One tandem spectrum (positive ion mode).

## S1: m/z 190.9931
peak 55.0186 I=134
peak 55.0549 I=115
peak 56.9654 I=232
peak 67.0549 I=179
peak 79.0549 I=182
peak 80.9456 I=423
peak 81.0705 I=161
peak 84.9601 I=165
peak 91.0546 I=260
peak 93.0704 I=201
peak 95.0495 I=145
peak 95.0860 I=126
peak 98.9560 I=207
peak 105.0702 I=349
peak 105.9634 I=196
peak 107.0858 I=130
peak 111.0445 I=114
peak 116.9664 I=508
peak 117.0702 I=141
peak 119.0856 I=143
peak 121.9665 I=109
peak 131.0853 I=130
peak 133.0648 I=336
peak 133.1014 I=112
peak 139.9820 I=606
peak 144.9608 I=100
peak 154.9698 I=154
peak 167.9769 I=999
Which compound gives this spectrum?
Reads as inorganic or metal-containing ion. Observed at 115 s.

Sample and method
Species: Mus musculus
Mass spectrometer: Q Exactive
Study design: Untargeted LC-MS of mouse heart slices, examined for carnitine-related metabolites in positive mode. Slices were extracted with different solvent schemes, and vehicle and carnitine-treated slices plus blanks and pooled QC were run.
Run details: extract: methanol-water (1:1); material: heart slices; latitude and longitude as deposited: 35.19 N, 97.44 W; method: C8 column, positive mode, Q Exactive
Dataset: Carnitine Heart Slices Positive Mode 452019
